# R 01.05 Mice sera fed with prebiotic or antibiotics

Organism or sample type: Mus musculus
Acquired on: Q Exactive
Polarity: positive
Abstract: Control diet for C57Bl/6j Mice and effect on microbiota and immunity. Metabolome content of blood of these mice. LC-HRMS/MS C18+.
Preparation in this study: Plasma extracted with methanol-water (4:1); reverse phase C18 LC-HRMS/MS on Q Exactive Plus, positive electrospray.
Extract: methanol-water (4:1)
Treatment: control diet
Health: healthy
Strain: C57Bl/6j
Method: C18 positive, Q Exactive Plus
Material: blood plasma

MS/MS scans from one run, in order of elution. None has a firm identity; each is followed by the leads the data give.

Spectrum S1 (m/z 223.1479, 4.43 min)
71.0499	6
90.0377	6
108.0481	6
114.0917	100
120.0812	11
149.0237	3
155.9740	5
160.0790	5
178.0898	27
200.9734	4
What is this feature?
Losses from the precursor: C2H7N to 178.0898. Formula candidates: C9H23N2O2S+ 0.29.

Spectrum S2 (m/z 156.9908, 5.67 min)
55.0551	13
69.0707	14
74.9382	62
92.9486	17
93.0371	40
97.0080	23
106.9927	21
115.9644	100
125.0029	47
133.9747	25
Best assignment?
Unassigned.

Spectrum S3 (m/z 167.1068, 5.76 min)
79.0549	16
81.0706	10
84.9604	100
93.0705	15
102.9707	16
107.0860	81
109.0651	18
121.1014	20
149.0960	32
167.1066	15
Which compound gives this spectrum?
The ion is C10H15O2+. Confidence 1.00.
Fragment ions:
- 167.1066 C10H15O2+ precursor
- 149.0960 C10H13O+
- 121.1014 C9H13+
- 109.0651 C7H9O+
- 107.0860 C8H11+
- 93.0705 C7H9+
- 81.0706 C6H9+
- 79.0549 C6H7+

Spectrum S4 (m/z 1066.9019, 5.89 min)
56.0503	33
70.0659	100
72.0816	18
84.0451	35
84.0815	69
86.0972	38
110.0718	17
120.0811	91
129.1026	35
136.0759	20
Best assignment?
By mass alone: 120.0811 C8H10N+, 110.0718 C5H8N3+, 86.0972 C5H12N+, 84.0815 C5H10N+, 84.0451 C4H6NO+, 72.0816 C4H10N+, 70.0659 C4H8N+, 56.0503 C3H6N+. Possible markers: 120.0811 (phenylalanine immonium), 110.0718 (histidine immonium), 86.0972 (leucine or isoleucine immonium).

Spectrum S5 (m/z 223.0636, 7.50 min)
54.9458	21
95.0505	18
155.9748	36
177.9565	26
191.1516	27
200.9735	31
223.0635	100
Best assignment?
Likely metal adduct ion. Confidence 0.56.

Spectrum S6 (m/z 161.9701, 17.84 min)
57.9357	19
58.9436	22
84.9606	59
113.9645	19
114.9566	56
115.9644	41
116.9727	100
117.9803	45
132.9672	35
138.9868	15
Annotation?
Likely inorganic or metal-containing ion. Confidence 0.80.
